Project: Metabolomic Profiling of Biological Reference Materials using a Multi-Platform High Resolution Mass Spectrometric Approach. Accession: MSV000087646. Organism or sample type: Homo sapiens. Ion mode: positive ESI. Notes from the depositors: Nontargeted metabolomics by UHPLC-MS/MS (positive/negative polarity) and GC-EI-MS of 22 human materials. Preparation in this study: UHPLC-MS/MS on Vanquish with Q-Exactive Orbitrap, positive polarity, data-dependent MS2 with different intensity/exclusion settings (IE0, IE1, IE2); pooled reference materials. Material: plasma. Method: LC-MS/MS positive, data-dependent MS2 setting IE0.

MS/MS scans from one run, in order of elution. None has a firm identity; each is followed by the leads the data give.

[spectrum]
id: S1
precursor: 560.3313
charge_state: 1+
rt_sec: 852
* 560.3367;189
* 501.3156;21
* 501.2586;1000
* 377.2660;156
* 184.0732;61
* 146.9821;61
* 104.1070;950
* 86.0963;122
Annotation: Likely the lipid LPC 18:1;O (C26H52NO8P, [M+Na]+).
Peaks:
86.0963 = C5H12N+
104.1070 = C5H14NO+
146.9821 = C2H5NaO4P+
377.2660 = C21H38NaO4+
501.2586 = C23H43NaO8P+
560.3367 = precursor

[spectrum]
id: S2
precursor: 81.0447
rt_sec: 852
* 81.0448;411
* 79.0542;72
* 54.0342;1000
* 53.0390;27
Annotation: C4H5N2+; most likely C4H4N2 as [M+H]+. No structure assigned. A better scan would help confirm this.
Peaks:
54.0342 = C3H4N+
81.0448 = precursor
Chance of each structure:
Pyrimidine, c1cncnc1 as [M+H]+: 0.31
1H-imidazol-5-ylmethanol, OCc1cnc[nH]1 as [M+H-H2O]+: 0.06
Pyrazine, c1cnccn1 as [M+H]+: 0.03
none of these: 0.60

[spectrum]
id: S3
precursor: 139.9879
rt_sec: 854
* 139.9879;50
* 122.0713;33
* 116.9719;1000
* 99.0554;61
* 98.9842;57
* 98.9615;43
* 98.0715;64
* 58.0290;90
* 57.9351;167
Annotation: Likely nickel adduct ion: NiC4H6N2+.

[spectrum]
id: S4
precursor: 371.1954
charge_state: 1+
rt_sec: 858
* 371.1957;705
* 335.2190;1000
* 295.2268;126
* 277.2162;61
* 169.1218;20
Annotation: Ion formula probably C18H33ClNaO4+.
Peaks:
277.2162 = C18H29O2+
295.2268 = C18H31O3+
335.2190 = C18H32NaO4+
371.1957 = precursor
Chance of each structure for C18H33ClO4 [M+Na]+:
CCC(Cl)C1OC(C)(CC(CC)C(O)CC(=O)OC)CC1CC: 0.10
none of these: 0.90

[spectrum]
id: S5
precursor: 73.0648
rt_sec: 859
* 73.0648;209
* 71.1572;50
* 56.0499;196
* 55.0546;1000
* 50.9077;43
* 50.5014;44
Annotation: C4H9O+; most likely C4H8O as [M+H]+. No structure assigned.
Peaks:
55.0546 = C4H7+
73.0648 = precursor
Chance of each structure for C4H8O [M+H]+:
2-methylpropanal, CC(C)C=O: 0.37
Butanone, CCC(C)=O: 0.14
Butanal, CCCC=O: 0.09
none of these: 0.40

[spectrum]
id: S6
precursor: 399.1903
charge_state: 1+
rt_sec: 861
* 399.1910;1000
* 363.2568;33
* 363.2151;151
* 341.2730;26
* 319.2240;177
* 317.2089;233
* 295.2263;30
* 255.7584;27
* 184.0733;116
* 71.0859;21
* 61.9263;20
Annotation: Precursor loses HCl to 363.2151, HPO3 to 319.2240. Low-mass fragments fit 71.0859 C5H11+.

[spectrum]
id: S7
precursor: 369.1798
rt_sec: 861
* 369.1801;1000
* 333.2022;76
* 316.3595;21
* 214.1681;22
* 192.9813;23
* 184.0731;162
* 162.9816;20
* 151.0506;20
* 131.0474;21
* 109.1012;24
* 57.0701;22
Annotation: Precursor loses HCl to 333.2022. Low-mass fragments fit 109.1012 C8H13+, 57.0701 C4H9+.

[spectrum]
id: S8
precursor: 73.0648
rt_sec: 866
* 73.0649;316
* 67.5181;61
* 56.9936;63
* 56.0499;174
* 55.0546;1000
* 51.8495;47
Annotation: C4H9O+; most likely C4H8O as [M+H]+. No structure assigned. Likely class: Organooxygen compounds.
Peaks:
55.0546 = C4H7+
73.0649 = precursor
Chance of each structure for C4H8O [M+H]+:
2-methylpropanal, CC(C)C=O: 0.37
Butanone, CCC(C)=O: 0.13
Butanal, CCCC=O: 0.08
none of these: 0.42

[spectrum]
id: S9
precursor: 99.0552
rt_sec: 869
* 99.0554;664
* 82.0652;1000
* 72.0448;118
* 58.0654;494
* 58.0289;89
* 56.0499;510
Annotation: Ion formula probably C4H7N2O+.

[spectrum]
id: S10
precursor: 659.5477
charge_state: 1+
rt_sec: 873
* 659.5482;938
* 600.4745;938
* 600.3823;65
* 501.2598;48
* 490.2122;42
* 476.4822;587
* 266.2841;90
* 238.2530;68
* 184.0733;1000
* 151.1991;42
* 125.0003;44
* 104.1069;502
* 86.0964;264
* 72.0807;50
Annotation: Precursor loses C3H9N to 600.4745. Ranked ion formulas (unconfirmed): C37H76N2O5P+ 0.75. Top candidate: [M+H]+ of C37H75N2O5P. Under C37H76N2O5P+: peaks explained: 600.4745 C34H67NO5P+, 476.4822 C32H62NO+, 266.2841 C18H36N+, 238.2530 C16H32N+, 184.0733 C5H15NO4P+, 125.0003 C2H6O4P+, 104.1069 C5H14NO+, 86.0964 C5H12N+, 72.0807 C4H10N+.

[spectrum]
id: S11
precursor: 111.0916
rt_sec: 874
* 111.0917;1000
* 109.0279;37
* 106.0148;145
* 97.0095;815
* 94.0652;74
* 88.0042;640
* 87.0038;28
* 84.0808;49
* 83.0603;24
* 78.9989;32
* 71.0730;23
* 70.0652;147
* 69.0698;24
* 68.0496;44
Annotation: The ion is C6H11N2+. A better scan would help confirm this. Some main peaks are unassigned, so the spectrum may be mixed.

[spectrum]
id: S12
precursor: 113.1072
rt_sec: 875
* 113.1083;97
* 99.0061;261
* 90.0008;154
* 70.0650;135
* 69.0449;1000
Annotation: C6H13N2+; most likely C6H12N2 as [M+H]+. No structure assigned.
Peaks:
69.0449 = C3H5N2+
70.0650 = C4H8N+
113.1083 = precursor

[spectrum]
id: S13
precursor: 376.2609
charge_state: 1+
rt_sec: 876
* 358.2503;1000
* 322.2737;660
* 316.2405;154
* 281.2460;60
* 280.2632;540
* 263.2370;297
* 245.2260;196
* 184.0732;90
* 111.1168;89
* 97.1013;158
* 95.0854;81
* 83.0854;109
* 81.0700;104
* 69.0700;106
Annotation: Ion formula probably C20H39ClNO3+.
Peaks:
69.0700 = C5H9+
81.0700 = C6H9+
83.0854 = C6H11+
95.0854 = C7H11+
97.1013 = C7H13+
111.1168 = C8H15+
184.0732 = C6H15ClNO3+
245.2260 = C18H29+
263.2370 = C18H31O+
280.2632 = C18H34NO+
316.2405 = C18H35ClNO+
322.2737 = C20H36NO2+
358.2503 = C20H37ClNO2+

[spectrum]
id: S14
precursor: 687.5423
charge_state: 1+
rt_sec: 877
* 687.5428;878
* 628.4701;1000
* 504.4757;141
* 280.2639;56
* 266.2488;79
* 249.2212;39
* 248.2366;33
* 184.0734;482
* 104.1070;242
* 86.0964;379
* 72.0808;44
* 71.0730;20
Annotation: Likely the lipid SM 33:2;O2 (C38H75N2O6P, [M+H]+).
Peaks:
72.0808 = C4H10N+
86.0964 = C5H12N+
104.1070 = C5H14NO+
184.0734 = C5H15NO4P+
266.2488 = C17H32NO+
280.2639 = C18H34NO+
504.4757 = C33H62NO2+
628.4701 = C35H67NO6P+
687.5428 = precursor

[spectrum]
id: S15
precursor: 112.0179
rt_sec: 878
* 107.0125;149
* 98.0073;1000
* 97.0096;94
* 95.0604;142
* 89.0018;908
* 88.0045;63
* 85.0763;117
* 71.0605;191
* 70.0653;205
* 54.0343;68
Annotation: No confident match or formula.

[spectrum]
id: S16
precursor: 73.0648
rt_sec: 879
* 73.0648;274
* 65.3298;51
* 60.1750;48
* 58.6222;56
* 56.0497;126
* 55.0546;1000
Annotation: C4H9O+; most likely C4H8O as [M+H]+. No structure assigned.
Peaks:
55.0546 = C4H7+
73.0648 = precursor
Chance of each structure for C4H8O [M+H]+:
Butanone, CCC(C)=O: 0.16
2-methylpropanal, CC(C)C=O: 0.13
Tetrahydrofuran, C1CCOC1: 0.07
3-Buten-1-ol, C=CCCO: 0.06
Cyclobutanol, OC1CCC1: 0.03
none of these: 0.55

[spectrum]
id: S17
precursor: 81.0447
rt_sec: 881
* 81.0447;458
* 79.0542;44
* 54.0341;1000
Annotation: C4H5N2+; most likely C4H4N2 as [M+H]+. No structure assigned. A better scan would help confirm this.
Peaks:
54.0341 = C3H4N+
81.0447 = precursor
Chance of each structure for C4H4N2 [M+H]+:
Pyrimidine, c1cncnc1: 0.30
Pyrazine, c1cnccn1: 0.27
Pyridazine, c1ccnnc1: 0.10
none of these: 0.33

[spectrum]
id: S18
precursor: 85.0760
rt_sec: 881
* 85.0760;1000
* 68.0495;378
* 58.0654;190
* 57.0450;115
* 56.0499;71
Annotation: C4H9N2+; most likely C4H8N2 as [M+H]+. No structure assigned.
Peaks:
56.0499 = C3H6N+
57.0450 = C2H5N2+
58.0654 = C3H8N+
68.0495 = C4H6N+
85.0760 = precursor
Chance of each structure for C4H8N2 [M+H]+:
4-aminobutanenitrile, N#CCCCN: 0.11
2-methylpropane-1,3-diimine, CC(C=N)C=N: 0.04
none of these: 0.85

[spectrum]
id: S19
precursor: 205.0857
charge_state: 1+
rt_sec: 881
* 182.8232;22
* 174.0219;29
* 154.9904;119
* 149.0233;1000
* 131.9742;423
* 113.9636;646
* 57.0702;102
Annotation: [M+H-H2O]+ of C12H14O4, probably Monobutyl phthalate, CCCCOC(=O)c1ccccc1C(=O)O. Some main peaks are unassigned, so the spectrum may be mixed.

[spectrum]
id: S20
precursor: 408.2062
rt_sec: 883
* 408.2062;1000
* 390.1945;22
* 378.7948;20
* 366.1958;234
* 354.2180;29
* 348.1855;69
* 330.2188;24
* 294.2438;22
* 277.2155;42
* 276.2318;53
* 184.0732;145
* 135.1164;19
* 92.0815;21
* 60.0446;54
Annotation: Precursor loses C2H2O to 366.1958, C2H4O2 to 348.1855. Low-mass fragments fit 135.1164 C10H15+, 60.0446 C2H6NO+.

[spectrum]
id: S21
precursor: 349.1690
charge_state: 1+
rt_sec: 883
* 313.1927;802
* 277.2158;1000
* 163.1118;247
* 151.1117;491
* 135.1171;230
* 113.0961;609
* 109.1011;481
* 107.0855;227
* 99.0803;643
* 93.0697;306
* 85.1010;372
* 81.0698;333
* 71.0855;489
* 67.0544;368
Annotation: Precursor loses HCl to 313.1927. Low-mass fragments fit 163.1118 C11H15O+, 151.1117 C10H15O+, 135.1171 C10H15+, 113.0961 C7H13O+, 109.1011 C8H13+, 107.0855 C8H11+, 99.0803 C6H11O+, 93.0697 C7H9+, 85.1010 C6H13+, 81.0698 C6H9+, 71.0855 C5H11+, 67.0544 C5H7+.

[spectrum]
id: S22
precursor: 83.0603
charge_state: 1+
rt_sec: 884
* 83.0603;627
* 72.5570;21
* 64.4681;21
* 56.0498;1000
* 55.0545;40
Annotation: Tentatively Fomepizole, Cc1cn[nH]c1 (C4H6N2, [M+H]+). Likely class: Azoles. A better scan would help confirm this.
Peaks:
56.0498 = C3H6N+
83.0603 = precursor
Chance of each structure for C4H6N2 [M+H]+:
Fomepizole, Cc1cn[nH]c1: 0.64
4-methylimidazole, Cc1cnc[nH]1: 0.05
none of these: 0.31

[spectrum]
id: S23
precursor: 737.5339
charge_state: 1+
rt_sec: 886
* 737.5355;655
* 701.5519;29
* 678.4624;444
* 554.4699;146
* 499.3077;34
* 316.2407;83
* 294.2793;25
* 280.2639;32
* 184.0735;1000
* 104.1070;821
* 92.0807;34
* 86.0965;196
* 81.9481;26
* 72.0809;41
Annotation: Precursor loses C3H9N to 678.4624. Low-mass fragments fit 104.1070 C5H14NO+, 86.0965 C5H12N+.

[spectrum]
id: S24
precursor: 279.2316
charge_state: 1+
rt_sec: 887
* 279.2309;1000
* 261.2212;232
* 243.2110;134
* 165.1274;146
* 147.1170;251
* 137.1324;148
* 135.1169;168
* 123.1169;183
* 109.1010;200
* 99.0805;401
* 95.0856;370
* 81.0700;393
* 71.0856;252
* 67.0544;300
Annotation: The ion is C18H31O2+. Likely class: Fatty Acyls.
Peaks:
67.0544 = C5H7+
71.0856 = C5H11+
81.0700 = C6H9+
95.0856 = C7H11+
99.0805 = C6H11O+
109.1010 = C8H13+
123.1169 = C9H15+
135.1169 = C10H15+
137.1324 = C10H17+
147.1170 = C11H15+
165.1274 = C11H17O+
243.2110 = C18H27+
261.2212 = C18H29O+
279.2309 = precursor

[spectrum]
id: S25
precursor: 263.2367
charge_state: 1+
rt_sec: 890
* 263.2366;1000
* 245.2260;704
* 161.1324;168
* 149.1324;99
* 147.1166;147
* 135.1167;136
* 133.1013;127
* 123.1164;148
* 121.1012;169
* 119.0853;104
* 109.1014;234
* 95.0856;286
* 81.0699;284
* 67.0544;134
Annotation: The ion is C18H31O+. Likely class: Fatty Acyls.
Peaks:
67.0544 = C5H7+
81.0699 = C6H9+
95.0856 = C7H11+
109.1014 = C8H13+
119.0853 = C9H11+
121.1012 = C9H13+
123.1164 = C9H15+
133.1013 = C10H13+
135.1167 = C10H15+
147.1166 = C11H15+
149.1324 = C11H17+
161.1324 = C12H17+
245.2260 = C18H29+
263.2366 = precursor

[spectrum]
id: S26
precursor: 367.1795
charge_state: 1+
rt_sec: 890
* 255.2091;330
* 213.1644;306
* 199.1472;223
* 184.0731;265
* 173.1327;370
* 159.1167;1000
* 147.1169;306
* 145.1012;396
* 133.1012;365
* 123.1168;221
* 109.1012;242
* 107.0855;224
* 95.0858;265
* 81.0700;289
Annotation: Low-mass fragments fit 173.1327 C13H17+, 159.1167 C12H15+, 147.1169 C11H15+, 145.1012 C11H13+, 133.1012 C10H13+, 123.1168 C9H15+, 109.1012 C8H13+, 107.0855 C8H11+, 95.0858 C7H11+, 81.0700 C6H9+. Ranked ion formulas (unconfirmed): C21H29NaO2P+ 0.18.

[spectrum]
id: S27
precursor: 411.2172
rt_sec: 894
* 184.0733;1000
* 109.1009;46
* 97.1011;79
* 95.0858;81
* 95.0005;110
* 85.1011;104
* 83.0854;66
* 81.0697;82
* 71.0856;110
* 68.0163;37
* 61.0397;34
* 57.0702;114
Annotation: Low-mass fragments fit 97.1011 C7H13+, 95.0858 C7H11+, 85.1011 C6H13+, 83.0854 C6H11+, 81.0697 C6H9+, 71.0856 C5H11+, 57.0702 C4H9+.

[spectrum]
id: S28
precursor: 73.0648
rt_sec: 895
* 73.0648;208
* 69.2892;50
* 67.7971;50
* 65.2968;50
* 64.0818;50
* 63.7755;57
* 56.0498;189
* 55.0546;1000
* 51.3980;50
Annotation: C4H9O+; most likely C4H8O as [M+H]+. No structure assigned. Likely class: Organooxygen compounds.
Peaks:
55.0546 = C4H7+
73.0648 = precursor
Chance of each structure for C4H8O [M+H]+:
2-methylpropanal, CC(C)C=O: 0.37
Butanone, CCC(C)=O: 0.13
Butanal, CCCC=O: 0.07
none of these: 0.43

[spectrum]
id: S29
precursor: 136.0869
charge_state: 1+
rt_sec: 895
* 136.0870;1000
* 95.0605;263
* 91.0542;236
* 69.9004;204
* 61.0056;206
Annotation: The ion is C7H10N3+.
